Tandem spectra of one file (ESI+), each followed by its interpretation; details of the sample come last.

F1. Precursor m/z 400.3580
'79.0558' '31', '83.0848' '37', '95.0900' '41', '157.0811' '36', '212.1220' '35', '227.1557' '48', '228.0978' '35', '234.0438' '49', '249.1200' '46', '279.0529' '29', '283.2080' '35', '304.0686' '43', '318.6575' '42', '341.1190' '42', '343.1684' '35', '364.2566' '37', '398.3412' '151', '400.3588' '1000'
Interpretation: By mass alone: 83.0848 C6H11+. RT 3.3 min.

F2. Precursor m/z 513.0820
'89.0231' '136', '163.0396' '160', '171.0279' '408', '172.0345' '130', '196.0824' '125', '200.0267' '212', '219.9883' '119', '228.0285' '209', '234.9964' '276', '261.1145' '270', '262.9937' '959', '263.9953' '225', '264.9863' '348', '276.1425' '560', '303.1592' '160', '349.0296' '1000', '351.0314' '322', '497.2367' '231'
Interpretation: By mass alone: 89.0231 C3H5O3+. RT 3.3 min.

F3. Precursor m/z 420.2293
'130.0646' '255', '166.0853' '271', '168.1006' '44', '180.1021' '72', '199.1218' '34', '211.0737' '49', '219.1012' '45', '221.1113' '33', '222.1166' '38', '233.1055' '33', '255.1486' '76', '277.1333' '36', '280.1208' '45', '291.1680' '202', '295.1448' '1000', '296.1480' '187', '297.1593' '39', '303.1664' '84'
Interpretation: Main product ions: 291.1680 C16H23N2O3+, 166.0853 C9H12NO2+, 130.0646 C9H8N+. Ion formula probably C25H30N3O3+. RT 3.4 min.

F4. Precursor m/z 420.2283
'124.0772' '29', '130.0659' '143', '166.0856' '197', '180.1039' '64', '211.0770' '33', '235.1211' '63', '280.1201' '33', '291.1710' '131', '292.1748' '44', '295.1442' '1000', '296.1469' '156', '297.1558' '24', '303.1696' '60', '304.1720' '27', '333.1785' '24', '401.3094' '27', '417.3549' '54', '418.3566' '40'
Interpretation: Ion C25H30N3O3+, likely [M+H]+ of C25H29N3O3; structure open. This scan alone may not settle the call. RT 3.4 min.

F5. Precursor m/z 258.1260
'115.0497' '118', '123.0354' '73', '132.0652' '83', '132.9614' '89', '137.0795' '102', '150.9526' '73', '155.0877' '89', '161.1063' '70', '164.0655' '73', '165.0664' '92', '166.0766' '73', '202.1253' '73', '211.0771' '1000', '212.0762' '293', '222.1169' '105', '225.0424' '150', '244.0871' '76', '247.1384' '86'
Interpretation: By mass alone: 115.0497 C4H7N2O2+. RT 3.4 min.

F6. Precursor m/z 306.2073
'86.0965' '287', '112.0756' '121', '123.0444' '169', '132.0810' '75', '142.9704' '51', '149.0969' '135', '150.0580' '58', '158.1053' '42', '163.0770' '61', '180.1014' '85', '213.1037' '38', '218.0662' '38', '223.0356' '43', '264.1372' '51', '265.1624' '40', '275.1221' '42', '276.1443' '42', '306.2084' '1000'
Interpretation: By mass alone: 112.0756 C6H10NO+, 86.0965 C5H12N+. RT 3.4 min.

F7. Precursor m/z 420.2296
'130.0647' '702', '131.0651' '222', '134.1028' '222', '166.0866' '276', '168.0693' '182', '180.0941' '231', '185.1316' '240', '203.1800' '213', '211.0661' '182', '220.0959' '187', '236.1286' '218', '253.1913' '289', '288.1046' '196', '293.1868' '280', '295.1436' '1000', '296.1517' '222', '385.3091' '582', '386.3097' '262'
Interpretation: Ion formula probably C25H30N3O3+. This scan alone may not settle the call. RT 3.4 min.

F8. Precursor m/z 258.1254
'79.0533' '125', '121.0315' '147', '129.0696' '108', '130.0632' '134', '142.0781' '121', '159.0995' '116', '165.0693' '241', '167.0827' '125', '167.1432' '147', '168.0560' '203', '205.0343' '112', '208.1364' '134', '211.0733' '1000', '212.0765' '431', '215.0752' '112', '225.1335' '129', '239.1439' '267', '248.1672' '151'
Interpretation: By mass alone: 129.0696 C10H9+, 79.0533 C6H7+. RT 3.4 min.

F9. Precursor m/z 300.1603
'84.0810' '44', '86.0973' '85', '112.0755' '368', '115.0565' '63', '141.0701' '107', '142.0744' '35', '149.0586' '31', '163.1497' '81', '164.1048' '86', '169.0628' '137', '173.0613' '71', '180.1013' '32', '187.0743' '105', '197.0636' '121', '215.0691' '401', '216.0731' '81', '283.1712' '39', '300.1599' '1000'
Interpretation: By mass alone: 112.0755 C6H10NO+, 84.0810 C5H10N+. RT 3.4 min.

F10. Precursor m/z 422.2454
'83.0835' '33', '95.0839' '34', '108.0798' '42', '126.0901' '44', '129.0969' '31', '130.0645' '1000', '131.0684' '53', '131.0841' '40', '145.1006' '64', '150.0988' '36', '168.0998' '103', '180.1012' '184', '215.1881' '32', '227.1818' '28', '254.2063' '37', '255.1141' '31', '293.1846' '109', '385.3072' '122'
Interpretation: Fragment formulas: 180.1012 C10H14NO2+, 130.0645 C9H8N+. Ion C25H32N3O3+, likely [M+H]+ of C25H31N3O3; structure open. RT 3.4 min.

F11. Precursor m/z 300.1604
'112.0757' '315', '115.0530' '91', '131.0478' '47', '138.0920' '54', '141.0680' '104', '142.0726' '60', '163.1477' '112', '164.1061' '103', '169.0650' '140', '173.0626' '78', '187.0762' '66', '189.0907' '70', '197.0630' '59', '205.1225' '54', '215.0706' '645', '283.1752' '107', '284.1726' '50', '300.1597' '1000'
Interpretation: Composition C18H22NO3+; not identified further. This scan alone may not settle the call. RT 3.4 min.

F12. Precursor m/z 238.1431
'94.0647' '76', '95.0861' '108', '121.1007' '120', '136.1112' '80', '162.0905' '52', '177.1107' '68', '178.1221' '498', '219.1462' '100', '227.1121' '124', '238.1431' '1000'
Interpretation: Mass differences fit C2H4O2 to 178.1221. Ion C13H20NO3+, likely [M+H]+ of C13H19NO3; structure open. This scan alone may not settle the call. RT 3.4 min.

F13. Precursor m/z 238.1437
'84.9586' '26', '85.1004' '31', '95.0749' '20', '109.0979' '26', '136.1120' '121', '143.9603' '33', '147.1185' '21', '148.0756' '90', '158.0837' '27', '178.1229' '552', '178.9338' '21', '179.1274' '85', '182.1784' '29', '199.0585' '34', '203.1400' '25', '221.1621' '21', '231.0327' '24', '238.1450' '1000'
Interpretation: By mass alone: 136.1120 C9H14N+, 85.1004 C6H13+. RT 3.5 min.

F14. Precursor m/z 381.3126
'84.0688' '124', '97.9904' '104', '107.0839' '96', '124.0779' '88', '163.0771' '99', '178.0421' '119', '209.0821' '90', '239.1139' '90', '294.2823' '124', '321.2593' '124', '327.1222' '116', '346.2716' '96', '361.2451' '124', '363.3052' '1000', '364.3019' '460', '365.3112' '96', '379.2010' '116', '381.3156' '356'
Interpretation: Ion formula probably C22H41N2O3+. This scan alone may not settle the call. RT 3.5 min.

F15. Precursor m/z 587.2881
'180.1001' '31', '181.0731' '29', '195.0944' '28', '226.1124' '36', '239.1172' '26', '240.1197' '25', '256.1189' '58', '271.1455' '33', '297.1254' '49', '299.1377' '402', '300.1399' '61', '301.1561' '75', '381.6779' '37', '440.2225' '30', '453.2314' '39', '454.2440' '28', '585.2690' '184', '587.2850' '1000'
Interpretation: Main product ions: 301.1561 C22H21O+, 299.1377 C17H19N2O3+. Ion formula probably C33H39N4O6+. Likely class: Tetrapyrroles and derivatives. RT 3.5 min.
Chance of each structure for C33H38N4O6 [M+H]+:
- CCC1=C(C)C(C=c2[nH]c(=Cc3[nH]c(C=C4NC(=O)C(C)=C4CC)c(C)c3CCC(=O)O)c(CCC(=O)O)c2C)=NC1=O (0.14)
- CC=C1C(=Cc2[nH]c(C=c3[nH]c(=CC4=NC(=O)C(CC)=C4C)c(C)c3CCC(=O)O)c(CCC(=O)O)c2C)N=C(O)C1C (0.09)
- other (0.77)

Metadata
Source: Homo sapiens
Instrument: maXis
Extract: methanol-water (1:1)
Material: feces
Clinical group: liver cirrhosis
Method: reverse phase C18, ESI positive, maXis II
Data set: twin study
Keywords: fecal, NAFLD, twins
MassIVE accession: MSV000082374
